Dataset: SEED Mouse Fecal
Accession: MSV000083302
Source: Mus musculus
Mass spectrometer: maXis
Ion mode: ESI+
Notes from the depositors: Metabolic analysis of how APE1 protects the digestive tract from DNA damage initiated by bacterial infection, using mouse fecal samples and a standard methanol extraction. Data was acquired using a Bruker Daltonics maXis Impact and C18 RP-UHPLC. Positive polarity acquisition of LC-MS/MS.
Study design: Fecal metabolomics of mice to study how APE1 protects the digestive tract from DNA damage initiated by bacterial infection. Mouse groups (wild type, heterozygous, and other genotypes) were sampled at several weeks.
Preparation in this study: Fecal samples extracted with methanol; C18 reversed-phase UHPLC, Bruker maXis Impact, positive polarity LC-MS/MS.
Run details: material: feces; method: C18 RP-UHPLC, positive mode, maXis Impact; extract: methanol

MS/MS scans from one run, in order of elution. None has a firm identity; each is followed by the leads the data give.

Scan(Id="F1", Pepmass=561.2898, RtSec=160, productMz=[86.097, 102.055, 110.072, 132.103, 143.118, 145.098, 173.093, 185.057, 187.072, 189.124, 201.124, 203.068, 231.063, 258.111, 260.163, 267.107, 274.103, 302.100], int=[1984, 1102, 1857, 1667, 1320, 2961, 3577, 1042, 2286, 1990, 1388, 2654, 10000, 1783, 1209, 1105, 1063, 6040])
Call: Low-mass fragments fit 132.103 C6H14NO2+, 102.055 C4H8NO2+, 86.097 C5H12N+. Possible markers: 86.097 (leucine or isoleucine immonium). Formula: undetermined. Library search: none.

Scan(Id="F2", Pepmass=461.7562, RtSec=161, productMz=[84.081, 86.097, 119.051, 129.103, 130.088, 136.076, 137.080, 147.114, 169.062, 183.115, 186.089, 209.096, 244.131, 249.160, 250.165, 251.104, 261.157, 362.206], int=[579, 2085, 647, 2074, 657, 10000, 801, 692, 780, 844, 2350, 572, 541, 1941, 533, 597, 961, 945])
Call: Low-mass fragments fit 130.088 C6H12NO2+, 86.097 C5H12N+, 84.081 C5H10N+. Possible markers: 86.097 (leucine or isoleucine immonium). Formula: undetermined. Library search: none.

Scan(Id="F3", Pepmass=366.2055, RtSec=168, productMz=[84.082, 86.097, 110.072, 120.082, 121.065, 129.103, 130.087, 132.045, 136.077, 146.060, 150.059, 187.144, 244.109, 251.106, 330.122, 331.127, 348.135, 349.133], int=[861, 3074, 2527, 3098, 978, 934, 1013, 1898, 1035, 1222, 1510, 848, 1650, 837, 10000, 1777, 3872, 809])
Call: Ion C18H28N3O5+, likely [M+H]+ of C18H27N3O5; structure open. Some main peaks are unassigned, so the spectrum may be mixed.

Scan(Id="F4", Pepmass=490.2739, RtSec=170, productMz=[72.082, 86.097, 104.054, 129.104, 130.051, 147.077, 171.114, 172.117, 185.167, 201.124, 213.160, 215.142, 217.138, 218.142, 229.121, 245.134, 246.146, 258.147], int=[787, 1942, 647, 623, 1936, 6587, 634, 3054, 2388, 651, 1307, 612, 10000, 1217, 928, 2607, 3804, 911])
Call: Low-mass fragments fit 86.097 C5H12N+, 72.082 C4H10N+. Possible markers: 86.097 (leucine or isoleucine immonium). Formula: undetermined. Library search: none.

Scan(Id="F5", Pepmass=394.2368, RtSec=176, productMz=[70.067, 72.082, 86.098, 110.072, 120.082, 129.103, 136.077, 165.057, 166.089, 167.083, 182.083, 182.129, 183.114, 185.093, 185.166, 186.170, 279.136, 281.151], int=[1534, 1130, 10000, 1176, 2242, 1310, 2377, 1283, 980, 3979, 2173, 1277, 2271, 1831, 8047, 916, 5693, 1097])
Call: Tentative composition C20H32N3O5+.
Assigned peaks: 72.082 C4H10N+; 86.098 C5H12N+; 120.082 C8H10N+; 129.103 C6H13N2O+; 136.077 C8H10NO+; 167.083 C8H11N2O2+; 182.129 C9H16N3O+; 183.114 C9H15N2O2+; 185.093 C8H13N2O3+; 185.166 C10H21N2O+; 281.151 C14H21N2O4+

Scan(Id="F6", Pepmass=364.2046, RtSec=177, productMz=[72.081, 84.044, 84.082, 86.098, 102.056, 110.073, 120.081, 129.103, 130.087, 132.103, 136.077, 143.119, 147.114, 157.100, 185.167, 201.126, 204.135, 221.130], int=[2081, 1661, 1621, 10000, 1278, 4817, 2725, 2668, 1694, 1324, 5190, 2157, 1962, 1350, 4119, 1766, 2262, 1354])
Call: Low-mass fragments fit 136.077 C8H10NO+, 130.087 C6H12NO2+, 129.103 C6H13N2O+, 102.056 C4H8NO2+, 86.098 C5H12N+, 84.082 C5H10N+, 84.044 C4H6NO+, 72.081 C4H10N+. Possible markers: 136.077 (tyrosine immonium), 86.098 (leucine or isoleucine immonium), 84.082 (lysine or pipecolate immonium). Formula: undetermined. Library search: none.

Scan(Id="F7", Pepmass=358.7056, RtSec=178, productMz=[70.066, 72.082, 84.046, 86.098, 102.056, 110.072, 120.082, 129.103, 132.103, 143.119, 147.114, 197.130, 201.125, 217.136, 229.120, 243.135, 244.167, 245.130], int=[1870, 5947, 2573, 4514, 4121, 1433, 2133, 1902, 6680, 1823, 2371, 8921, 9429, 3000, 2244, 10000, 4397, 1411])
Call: Low-mass fragments fit 143.119 C7H15N2O+, 132.103 C6H14NO2+, 120.082 C8H10N+, 102.056 C4H8NO2+, 86.098 C5H12N+, 84.046 C4H6NO+, 72.082 C4H10N+, 70.066 C4H8N+. Possible markers: 120.082 (phenylalanine immonium), 86.098 (leucine or isoleucine immonium), 84.046 (glutamate or glutamine fragment). Formula: undetermined. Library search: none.

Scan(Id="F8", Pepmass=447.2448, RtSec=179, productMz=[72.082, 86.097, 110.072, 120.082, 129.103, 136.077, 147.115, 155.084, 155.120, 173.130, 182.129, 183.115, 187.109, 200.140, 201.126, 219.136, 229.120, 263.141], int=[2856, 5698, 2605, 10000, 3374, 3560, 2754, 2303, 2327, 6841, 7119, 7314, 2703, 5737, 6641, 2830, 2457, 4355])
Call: Low-mass fragments fit 86.097 C5H12N+, 72.082 C4H10N+. Possible markers: 86.097 (leucine or isoleucine immonium). Formula: undetermined. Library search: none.

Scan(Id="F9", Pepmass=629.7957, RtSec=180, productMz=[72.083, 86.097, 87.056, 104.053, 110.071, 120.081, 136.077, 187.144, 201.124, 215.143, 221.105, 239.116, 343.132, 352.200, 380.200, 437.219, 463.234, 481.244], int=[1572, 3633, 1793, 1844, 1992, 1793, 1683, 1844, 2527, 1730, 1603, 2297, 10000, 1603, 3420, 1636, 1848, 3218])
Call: Low-mass fragments fit 120.081 C8H10N+, 87.056 C3H7N2O+, 86.097 C5H12N+. Possible markers: 120.081 (phenylalanine immonium), 86.097 (leucine or isoleucine immonium). Formula: undetermined. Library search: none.

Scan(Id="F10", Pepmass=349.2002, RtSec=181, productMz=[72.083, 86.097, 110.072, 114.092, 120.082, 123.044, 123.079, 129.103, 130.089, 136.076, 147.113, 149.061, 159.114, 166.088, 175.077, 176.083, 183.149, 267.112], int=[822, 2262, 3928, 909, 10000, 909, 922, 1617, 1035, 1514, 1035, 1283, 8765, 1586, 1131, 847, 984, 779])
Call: Low-mass fragments fit 120.082 C8H10N+, 86.097 C5H12N+. Possible markers: 120.082 (phenylalanine immonium), 86.097 (leucine or isoleucine immonium). Formula: undetermined. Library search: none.

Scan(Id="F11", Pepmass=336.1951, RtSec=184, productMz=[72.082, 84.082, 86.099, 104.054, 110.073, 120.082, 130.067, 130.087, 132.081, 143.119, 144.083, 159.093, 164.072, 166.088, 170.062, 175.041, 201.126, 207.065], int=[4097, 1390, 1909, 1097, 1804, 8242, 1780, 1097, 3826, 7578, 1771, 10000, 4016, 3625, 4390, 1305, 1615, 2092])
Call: Ion C17H26N3O4+, likely [M+H]+ of C17H25N3O4; structure open. This scan alone may not settle the call.
Assigned peaks: 72.082 C4H10N+; 84.082 C5H10N+; 120.082 C8H10N+; 130.087 C6H12NO2+; 132.081 C9H10N+; 143.119 C7H15N2O+; 159.093 C10H11N2+; 164.072 C9H10NO2+; 166.088 C9H12NO2+; 207.065 C11H11O4+

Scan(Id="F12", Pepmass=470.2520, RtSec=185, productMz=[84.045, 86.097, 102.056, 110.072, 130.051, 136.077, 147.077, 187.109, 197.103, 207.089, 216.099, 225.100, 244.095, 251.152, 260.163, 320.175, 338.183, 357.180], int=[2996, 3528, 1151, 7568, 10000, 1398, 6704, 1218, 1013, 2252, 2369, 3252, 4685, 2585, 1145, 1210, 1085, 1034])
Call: Low-mass fragments fit 102.056 C4H8NO2+, 86.097 C5H12N+, 84.045 C4H6NO+. Possible markers: 86.097 (leucine or isoleucine immonium), 84.045 (glutamate or glutamine fragment). Formula: undetermined. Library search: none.

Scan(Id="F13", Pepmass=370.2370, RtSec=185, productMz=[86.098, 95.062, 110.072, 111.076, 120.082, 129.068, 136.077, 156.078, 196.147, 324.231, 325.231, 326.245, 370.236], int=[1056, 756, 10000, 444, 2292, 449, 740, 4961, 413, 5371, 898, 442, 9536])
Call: Tentative composition C18H32N3O5+.
Assigned peaks: 86.098 C5H12N+; 95.062 C5H7N2+; 110.072 C5H8N3+; 120.082 C8H10N+; 136.077 C8H10NO+; 156.078 C6H10N3O2+; 324.231 C17H30N3O3+ (loss of CH2O2); 326.245 C17H32N3O3+ (loss of CO2); 370.236 C18H32N3O5+ (precursor)

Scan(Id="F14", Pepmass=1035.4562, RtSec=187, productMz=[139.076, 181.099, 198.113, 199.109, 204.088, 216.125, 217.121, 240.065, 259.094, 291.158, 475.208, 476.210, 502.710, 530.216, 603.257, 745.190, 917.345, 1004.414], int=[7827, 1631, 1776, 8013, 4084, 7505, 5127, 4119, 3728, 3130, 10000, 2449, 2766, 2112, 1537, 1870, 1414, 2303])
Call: Losses from the precursor: CH5N to 1004.414. Formula: undetermined. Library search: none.

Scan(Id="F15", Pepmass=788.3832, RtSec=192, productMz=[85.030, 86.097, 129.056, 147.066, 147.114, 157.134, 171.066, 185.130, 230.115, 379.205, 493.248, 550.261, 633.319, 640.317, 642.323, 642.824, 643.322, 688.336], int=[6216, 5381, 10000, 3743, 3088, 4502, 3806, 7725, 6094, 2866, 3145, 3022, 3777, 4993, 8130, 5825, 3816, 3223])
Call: Losses from the precursor: C6H10O4 to 642.323. Low-mass fragments fit 86.097 C5H12N+, 85.030 C4H5O2+. Possible markers: 86.097 (leucine or isoleucine immonium). Formula: undetermined. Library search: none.

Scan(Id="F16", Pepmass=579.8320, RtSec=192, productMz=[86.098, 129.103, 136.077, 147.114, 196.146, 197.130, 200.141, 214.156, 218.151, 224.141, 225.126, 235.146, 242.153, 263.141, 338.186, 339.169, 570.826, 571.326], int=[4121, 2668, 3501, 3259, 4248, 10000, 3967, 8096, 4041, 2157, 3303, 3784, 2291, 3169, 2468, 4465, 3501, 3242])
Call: Low-mass fragments fit 136.077 C8H10NO+, 129.103 C6H13N2O+, 86.098 C5H12N+. Possible markers: 136.077 (tyrosine immonium), 86.098 (leucine or isoleucine immonium). Formula: undetermined. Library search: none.

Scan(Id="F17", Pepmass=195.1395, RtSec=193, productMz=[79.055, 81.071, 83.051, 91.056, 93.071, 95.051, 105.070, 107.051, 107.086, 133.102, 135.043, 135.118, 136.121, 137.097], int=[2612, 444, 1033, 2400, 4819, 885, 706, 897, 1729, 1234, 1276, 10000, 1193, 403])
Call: Tentative composition C12H19O2+. This scan alone may not settle the call.
Assigned peaks: 79.055 C6H7+; 81.071 C6H9+; 83.051 C5H7O+; 91.056 C7H7+; 93.071 C7H9+; 95.051 C6H7O+; 105.070 C8H9+ (loss of C4H10O2); 107.086 C8H11+ (loss of C4H8O2); 133.102 C10H13+ (loss of C2H6O2); 135.118 C10H15+ (loss of C2H4O2); 137.097 C9H13O+ (loss of C3H6O)

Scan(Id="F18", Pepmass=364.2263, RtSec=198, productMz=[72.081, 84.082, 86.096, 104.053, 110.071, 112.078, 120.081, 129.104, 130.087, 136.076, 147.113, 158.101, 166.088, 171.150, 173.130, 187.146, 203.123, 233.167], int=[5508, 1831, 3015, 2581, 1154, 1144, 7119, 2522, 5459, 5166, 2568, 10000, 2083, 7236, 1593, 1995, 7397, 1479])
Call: Ion C19H30N3O4+, likely [M+H]+ of C19H29N3O4; structure open. Class: Polypeptides.
Assigned peaks: 72.081 C4H10N+; 84.082 C5H10N+; 86.096 C5H12N+; 110.071 C5H8N3+; 120.081 C8H10N+; 129.104 C6H13N2O+; 130.087 C6H12NO2+; 136.076 C8H10NO+; 147.113 C6H15N2O2+; 166.088 C9H12NO2+; 171.150 C9H19N2O+; 173.130 C8H17N2O2+; 187.146 C9H19N2O2+; 233.167 C14H21N2O+

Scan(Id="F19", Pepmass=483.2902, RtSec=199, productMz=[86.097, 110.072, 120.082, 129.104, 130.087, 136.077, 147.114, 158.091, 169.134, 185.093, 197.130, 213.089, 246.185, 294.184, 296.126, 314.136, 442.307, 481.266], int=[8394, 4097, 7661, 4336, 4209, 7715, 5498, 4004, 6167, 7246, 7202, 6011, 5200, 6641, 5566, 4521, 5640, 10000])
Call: Low-mass fragments fit 136.077 C8H10NO+, 86.097 C5H12N+. Possible markers: 136.077 (tyrosine immonium), 86.097 (leucine or isoleucine immonium). Formula: undetermined. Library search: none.

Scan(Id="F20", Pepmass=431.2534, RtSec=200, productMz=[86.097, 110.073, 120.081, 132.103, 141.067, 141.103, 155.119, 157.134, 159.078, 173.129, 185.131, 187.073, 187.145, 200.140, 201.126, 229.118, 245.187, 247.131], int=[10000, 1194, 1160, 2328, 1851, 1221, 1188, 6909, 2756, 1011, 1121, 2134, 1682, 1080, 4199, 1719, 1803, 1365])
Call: Ion C19H35N4O7+, likely [M+H]+ of C19H34N4O7; structure open.
Assigned peaks: 86.097 C5H12N+; 120.081 C8H10N+; 132.103 C6H14NO2+; 141.067 C6H9N2O2+; 141.103 C7H13N2O+; 155.119 C8H15N2O+; 157.134 C8H17N2O+; 159.078 C6H11N2O3+; 173.129 C8H17N2O2+; 185.131 C14H17+; 187.073 C7H11N2O4+; 187.145 C9H19N2O2+; 200.140 C9H18N3O2+; 229.118 C10H17N2O4+; 245.187 C12H25N2O3+; 247.131 C10H19N2O5+

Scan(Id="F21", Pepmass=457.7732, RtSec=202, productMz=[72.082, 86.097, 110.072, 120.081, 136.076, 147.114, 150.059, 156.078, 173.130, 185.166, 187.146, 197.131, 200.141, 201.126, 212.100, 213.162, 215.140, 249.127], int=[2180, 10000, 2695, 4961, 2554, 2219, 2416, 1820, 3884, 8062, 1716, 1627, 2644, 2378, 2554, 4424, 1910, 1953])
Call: Low-mass fragments fit 120.081 C8H10N+, 86.097 C5H12N+, 72.082 C4H10N+. Possible markers: 120.081 (phenylalanine immonium), 86.097 (leucine or isoleucine immonium). Formula: undetermined. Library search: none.

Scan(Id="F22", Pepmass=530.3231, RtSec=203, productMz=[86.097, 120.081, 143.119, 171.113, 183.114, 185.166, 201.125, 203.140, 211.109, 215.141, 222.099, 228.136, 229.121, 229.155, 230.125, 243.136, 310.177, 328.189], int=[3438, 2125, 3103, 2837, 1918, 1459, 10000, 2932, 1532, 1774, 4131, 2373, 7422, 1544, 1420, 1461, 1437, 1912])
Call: Tentative composition C24H44N5O8+. This scan alone may not settle the call.
Assigned peaks: 86.097 C5H12N+; 120.081 C8H10N+; 143.119 C7H15N2O+; 171.113 C8H15N2O2+; 183.114 C9H15N2O2+; 185.166 C10H21N2O+; 201.125 C9H17N2O3+; 203.140 C9H19N2O3+; 211.109 C10H15N2O3+; 229.155 C11H21N2O3+; 310.177 C15H24N3O4+; 328.189 C15H26N3O5+

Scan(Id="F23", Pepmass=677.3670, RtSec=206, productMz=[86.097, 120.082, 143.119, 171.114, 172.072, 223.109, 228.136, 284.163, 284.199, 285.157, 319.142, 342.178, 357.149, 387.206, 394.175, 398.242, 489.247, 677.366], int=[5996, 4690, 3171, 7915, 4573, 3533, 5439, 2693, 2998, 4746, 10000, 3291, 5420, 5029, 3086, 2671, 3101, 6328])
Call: Low-mass fragments fit 86.097 C5H12N+. Possible markers: 86.097 (leucine or isoleucine immonium). Formula: undetermined. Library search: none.

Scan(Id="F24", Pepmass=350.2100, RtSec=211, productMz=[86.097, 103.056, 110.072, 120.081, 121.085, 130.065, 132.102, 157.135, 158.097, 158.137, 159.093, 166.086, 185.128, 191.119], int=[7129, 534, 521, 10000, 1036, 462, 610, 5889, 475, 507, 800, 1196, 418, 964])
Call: [M+H]+ of C18H27N3O4; a weak lead is Ala-Leu-Phe, CC(C)CC(NC(=O)C(C)N)C(=O)NC(Cc1ccccc1)C(=O)O or something close to it.
Possible structures for C18H27N3O4 [M+H]+ (probability): 6% Ala-Leu-Phe, CC(C)CC(NC(=O)C(C)N)C(=O)NC(Cc1ccccc1)C(=O)O; 5% Ala-Ile-Phe, CCC(C)C(NC(=O)C(C)N)C(=O)NC(Cc1ccccc1)C(=O)O; 5% Ala-Phe-Leu, CC(C)CC(NC(=O)C(Cc1ccccc1)NC(=O)C(C)N)C(=O)O; 4% Leu-Ala-Phe, CC(C)CC(N)C(=O)NC(C)C(=O)NC(Cc1ccccc1)C(=O)O; 80% not listed
Assigned peaks: 86.097 C5H12N+; 110.072 C5H8N3+; 120.081 C8H10N+; 130.065 C9H8N+; 132.102 C6H14NO2+; 157.135 C8H17N2O+; 158.097 C11H12N+; 159.093 C10H11N2+; 166.086 C9H12NO2+; 185.128 C9H17N2O2+; 191.119 C11H15N2O+

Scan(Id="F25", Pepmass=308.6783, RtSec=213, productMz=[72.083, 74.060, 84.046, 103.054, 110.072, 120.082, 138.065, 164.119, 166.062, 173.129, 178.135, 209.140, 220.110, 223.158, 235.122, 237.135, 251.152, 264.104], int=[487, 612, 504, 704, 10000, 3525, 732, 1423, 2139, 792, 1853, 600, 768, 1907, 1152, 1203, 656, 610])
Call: Low-mass fragments fit 103.054 C8H7+, 84.046 C4H6NO+, 74.060 C3H8NO+. Formula: undetermined. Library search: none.
